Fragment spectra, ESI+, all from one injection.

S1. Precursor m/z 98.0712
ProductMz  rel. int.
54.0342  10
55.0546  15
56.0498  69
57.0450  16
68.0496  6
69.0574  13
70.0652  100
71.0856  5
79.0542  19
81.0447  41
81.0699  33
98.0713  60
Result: C4H8N3+; most likely C4H7N3 as [M+H]+. No structure assigned. The spectrum may be mixed. Observed at 2.4 min.

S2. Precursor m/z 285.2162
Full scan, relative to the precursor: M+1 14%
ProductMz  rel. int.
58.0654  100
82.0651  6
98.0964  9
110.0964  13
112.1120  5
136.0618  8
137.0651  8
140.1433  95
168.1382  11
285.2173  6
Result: Ion formula probably C15H29N2O3+. Observed at 12.1 min.
Peak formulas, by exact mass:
m/z 285.2173 C15H29N2O3+ (precursor)
m/z 168.1382 C10H18NO+
m/z 140.1433 C9H18N+
m/z 112.1120 C7H14N+
m/z 110.0964 C7H12N+
m/z 98.0964 C6H12N+
m/z 82.0651 C5H8N+
m/z 58.0654 C3H8N+

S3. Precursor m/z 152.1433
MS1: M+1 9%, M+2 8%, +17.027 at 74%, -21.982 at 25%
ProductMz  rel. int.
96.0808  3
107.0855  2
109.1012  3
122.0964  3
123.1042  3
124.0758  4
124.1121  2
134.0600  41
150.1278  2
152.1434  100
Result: Ion formula probably C10H18N+. Observed at 9.8 min.

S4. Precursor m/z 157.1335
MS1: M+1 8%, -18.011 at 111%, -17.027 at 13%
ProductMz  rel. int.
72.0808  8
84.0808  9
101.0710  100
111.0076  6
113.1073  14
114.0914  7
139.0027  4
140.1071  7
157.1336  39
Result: C8H17N2O+; most likely C8H16N2O as [M+H]+. No structure assigned. Observed at 12.9 min.
Peak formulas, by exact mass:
m/z 157.1336 C8H17N2O+ (precursor)
m/z 140.1071 C8H14NO+ (NH3 lost)
m/z 114.0914 C6H12NO+ (C2H5N lost)
m/z 113.1073 C6H13N2+ (C2H4O lost)
m/z 101.0710 C4H9N2O+ (C4H8 lost)
m/z 84.0808 C5H10N+ (C3H7NO lost)
m/z 72.0808 C4H10N+ (C4H7NO lost)

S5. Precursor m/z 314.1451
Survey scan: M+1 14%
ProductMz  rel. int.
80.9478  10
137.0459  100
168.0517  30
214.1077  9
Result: Ion formula probably C12H20N5O5+. Observed at 13.2 min.
Peak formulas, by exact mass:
m/z 214.1077 C10H16NO4+
m/z 168.0517 C5H6N5O2+
m/z 137.0459 C5H5N4O+

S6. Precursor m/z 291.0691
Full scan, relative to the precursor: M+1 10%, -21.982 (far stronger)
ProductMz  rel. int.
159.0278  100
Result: Tentatively Inosine, O=c1nc[nH]c2c1ncn2C1OC(CO)C(O)C1O (C10H12N4O5, [M+Na]+). Another ion of the same compound would help confirm this. Observed at 13.2 min.
Peak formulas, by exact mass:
m/z 159.0278 C5H4N4NaO+

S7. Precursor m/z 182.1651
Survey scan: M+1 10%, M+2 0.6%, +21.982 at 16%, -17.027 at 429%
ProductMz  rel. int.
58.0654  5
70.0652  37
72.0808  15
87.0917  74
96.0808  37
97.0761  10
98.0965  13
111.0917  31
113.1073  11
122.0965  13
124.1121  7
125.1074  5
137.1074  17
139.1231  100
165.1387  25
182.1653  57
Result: C10H20N3+; most likely C10H19N3 as [M+H]+. No structure assigned. Observed at 8.3 min.
Peak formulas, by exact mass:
m/z 182.1653 C10H20N3+ (precursor)
m/z 165.1387 C10H17N2+ (NH3 lost)
m/z 139.1231 C8H15N2+ (C2H5N lost)
m/z 137.1074 C8H13N2+ (C2H7N lost)
m/z 125.1074 C7H13N2+ (C3H7N lost)
m/z 124.1121 C8H14N+ (C2H6N2 lost)
m/z 122.0965 C8H12N+ (C2H8N2 lost)
m/z 113.1073 C6H13N2+ (C4H7N lost)
m/z 111.0917 C6H11N2+ (C4H9N lost)
m/z 98.0965 C6H12N+ (C4H8N2 lost)
m/z 97.0761 C5H9N2+ (C5H11N lost)
m/z 96.0808 C6H10N+ (C4H10N2 lost)
m/z 87.0917 C4H11N2+ (C6H9N lost)
m/z 72.0808 C4H10N+
m/z 70.0652 C4H8N+
m/z 58.0654 C3H8N+

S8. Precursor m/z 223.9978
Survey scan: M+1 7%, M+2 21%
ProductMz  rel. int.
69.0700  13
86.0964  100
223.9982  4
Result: No annotation. Observed at 14.8 min.

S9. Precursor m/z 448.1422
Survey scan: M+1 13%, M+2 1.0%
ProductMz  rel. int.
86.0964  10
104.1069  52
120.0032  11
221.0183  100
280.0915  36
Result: By mass alone: 104.1069 C5H14NO+, 86.0964 C5H12N+. Observed at 17.9 min.

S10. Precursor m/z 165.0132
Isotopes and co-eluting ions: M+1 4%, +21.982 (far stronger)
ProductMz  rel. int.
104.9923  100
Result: Likely salt cluster ion: C4H7O4Na2+. Observed at 16.0 min.

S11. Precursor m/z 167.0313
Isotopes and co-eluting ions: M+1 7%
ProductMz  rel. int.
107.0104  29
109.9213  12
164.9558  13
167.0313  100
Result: Ion formula probably C6H8NaO4+. Observed at 15.8 min.
Ranked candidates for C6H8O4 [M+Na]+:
[(E)-2-acetyloxyethenyl] acetate, CC(=O)OC=COC(C)=O 0.07
methyl (E)-3-acetyloxyprop-2-enoate, COC(=O)C=COC(C)=O 0.03
not listed 0.90
Peak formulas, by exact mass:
m/z 167.0313 C6H8NaO4+ (precursor)
m/z 107.0104 C4H4NaO2+ (C2H4O2 lost)

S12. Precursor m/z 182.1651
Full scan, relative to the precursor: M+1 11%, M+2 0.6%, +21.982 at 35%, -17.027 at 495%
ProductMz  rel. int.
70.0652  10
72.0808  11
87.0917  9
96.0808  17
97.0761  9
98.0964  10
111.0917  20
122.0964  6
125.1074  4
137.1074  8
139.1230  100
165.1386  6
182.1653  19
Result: C10H20N3+; most likely C10H19N3 as [M+H]+. No structure assigned. Observed at 7.7 min.
Peak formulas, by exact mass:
m/z 182.1653 C10H20N3+ (precursor)
m/z 165.1386 C10H17N2+ (NH3 lost)
m/z 139.1230 C8H15N2+ (C2H5N lost)
m/z 137.1074 C8H13N2+ (C2H7N lost)
m/z 125.1074 C7H13N2+ (C3H7N lost)
m/z 122.0964 C8H12N+ (C2H8N2 lost)
m/z 111.0917 C6H11N2+ (C4H9N lost)
m/z 98.0964 C6H12N+ (C4H8N2 lost)
m/z 97.0761 C5H9N2+ (C5H11N lost)
m/z 96.0808 C6H10N+ (C4H10N2 lost)
m/z 87.0917 C4H11N2+ (C6H9N lost)
m/z 72.0808 C4H10N+
m/z 70.0652 C4H8N+

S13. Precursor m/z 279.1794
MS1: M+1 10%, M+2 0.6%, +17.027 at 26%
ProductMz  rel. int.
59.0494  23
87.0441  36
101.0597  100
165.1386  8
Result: C13H27O6+; most likely C13H26O6 as [M+H]+. No structure assigned. Observed at 4.2 min.
Peak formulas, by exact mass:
m/z 101.0597 C5H9O2+
m/z 87.0441 C4H7O2+
m/z 59.0494 C3H7O+

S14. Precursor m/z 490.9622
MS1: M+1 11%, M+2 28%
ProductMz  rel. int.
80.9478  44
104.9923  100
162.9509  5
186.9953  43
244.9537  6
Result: Likely salt cluster ion: C10H15O10ClNa7+. Observed at 15.9 min.

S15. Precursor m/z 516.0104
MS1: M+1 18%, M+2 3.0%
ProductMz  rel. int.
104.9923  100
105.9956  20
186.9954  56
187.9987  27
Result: Formula candidates: C15H20NO13P2S+, score 0.09. Observed at 18.7 min.

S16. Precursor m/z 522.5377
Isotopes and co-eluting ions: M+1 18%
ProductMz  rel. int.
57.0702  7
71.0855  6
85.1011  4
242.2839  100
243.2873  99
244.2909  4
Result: By mass alone: 71.0855 C5H11+, 57.0702 C4H9+. Observed at 10.6 min.

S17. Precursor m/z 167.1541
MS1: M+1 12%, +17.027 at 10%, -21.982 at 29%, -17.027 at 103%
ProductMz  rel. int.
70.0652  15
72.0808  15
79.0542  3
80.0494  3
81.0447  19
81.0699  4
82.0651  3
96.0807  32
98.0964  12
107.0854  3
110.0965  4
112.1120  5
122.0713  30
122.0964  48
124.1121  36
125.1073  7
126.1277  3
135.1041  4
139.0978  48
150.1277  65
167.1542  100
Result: Ion formula probably C10H19N2+. Likely class: Organonitrogen compounds. Observed at 11.4 min.
Peak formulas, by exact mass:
m/z 167.1542 C10H19N2+ (precursor)
m/z 150.1277 C10H16N+ (NH3 lost)
m/z 126.1277 C8H16N+ (C2H3N lost)
m/z 125.1073 C7H13N2+ (C3H6 lost)
m/z 124.1121 C8H14N+ (C2H5N lost)
m/z 122.0964 C8H12N+ (C2H7N lost)
m/z 112.1120 C7H14N+ (C3H5N lost)
m/z 110.0965 C7H12N+ (C3H7N lost)
m/z 107.0854 C8H11+ (C2H8N2 lost)
m/z 98.0964 C6H12N+ (C4H7N lost)
m/z 96.0807 C6H10N+ (C4H9N lost)
m/z 82.0651 C5H8N+ (C5H11N lost)
m/z 81.0699 C6H9+ (C4H10N2 lost)
m/z 81.0447 C4H5N2+ (C6H14 lost)
m/z 80.0494 C5H6N+ (C5H13N lost)
m/z 79.0542 C6H7+ (C4H12N2 lost)
m/z 72.0808 C4H10N+ (C6H9N lost)
m/z 70.0652 C4H8N+ (C6H11N lost)

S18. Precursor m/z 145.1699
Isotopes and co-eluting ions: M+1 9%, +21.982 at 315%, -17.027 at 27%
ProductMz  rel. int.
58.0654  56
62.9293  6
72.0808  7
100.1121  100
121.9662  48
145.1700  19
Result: C8H21N2+; most likely C8H20N2 as [M+H]+. No structure assigned. Likely class: Organonitrogen compounds. Observed at 9.3 min.
Ranked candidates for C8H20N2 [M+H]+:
N,N'-diethylbutane-1,4-diamine, CCNCCCCNCC 0.32
not listed 0.68
Peak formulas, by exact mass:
m/z 145.1700 C8H21N2+ (precursor)
m/z 100.1121 C6H14N+ (C2H7N lost)
m/z 72.0808 C4H10N+ (C4H11N lost)
m/z 58.0654 C3H8N+ (C5H13N lost)

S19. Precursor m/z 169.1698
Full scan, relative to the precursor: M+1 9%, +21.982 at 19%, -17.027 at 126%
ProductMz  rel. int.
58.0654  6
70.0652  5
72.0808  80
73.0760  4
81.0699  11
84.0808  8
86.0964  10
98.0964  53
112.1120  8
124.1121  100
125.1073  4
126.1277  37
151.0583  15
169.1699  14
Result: C10H21N2+; most likely C10H20N2 as [M+H]+. No structure assigned. Observed at 8.9 min.
Peak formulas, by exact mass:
m/z 169.1699 C10H21N2+ (precursor)
m/z 126.1277 C8H16N+ (C2H5N lost)
m/z 125.1073 C7H13N2+ (C3H8 lost)
m/z 124.1121 C8H14N+ (C2H7N lost)
m/z 112.1120 C7H14N+ (C3H7N lost)
m/z 98.0964 C6H12N+ (C4H9N lost)
m/z 86.0964 C5H12N+ (C5H9N lost)
m/z 84.0808 C5H10N+ (C5H11N lost)
m/z 81.0699 C6H9+ (C4H12N2 lost)
m/z 73.0760 C3H9N2+ (C7H12 lost)
m/z 72.0808 C4H10N+ (C6H11N lost)
m/z 70.0652 C4H8N+ (C6H13N lost)
m/z 58.0654 C3H8N+

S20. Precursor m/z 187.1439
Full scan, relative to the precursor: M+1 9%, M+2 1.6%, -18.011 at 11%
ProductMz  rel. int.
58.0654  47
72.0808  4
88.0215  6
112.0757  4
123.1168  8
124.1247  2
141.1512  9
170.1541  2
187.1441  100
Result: Tentatively 2,2,6,6-tetramethyl-4-nitropiperidine, CC1(C)CC([N+](=O)[O-])CC(C)(C)N1 (C9H18N2O2, [M+H]+). Observed at 8.5 min.
Ranked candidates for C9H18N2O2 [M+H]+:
2,2,6,6-tetramethyl-4-nitropiperidine, CC1(C)CC([N+](=O)[O-])CC(C)(C)N1 0.61
not listed 0.39
Peak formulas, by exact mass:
m/z 187.1441 C9H19N2O2+ (precursor)
m/z 112.0757 C6H10NO+ (C3H9NO lost)
m/z 72.0808 C4H10N+
m/z 58.0654 C3H8N+

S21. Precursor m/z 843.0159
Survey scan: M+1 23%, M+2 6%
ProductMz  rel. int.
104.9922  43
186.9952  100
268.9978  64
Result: Likely salt cluster ion: C20H30O20Na11+. Observed at 17.7 min.

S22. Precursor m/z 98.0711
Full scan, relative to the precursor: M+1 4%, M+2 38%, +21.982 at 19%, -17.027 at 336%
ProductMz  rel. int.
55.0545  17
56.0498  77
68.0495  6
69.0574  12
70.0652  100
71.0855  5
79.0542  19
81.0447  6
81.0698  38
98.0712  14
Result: C4H8N3+; most likely C4H7N3 as [M+H]+. No structure assigned. Observed at 1.1 min.

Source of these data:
Source: Mus musculus
Mass spectrometer: Thermo Exactive Plus Orbitrap
Sample: material: bone marrow-derived macrophages; method: HILIC, positive mode; treatment: LPS; genotype: wild type; time: 9 h; chromatography: HILIC; XBridge BEH Amide (150 x 2.1mm, 2.5um)
Project: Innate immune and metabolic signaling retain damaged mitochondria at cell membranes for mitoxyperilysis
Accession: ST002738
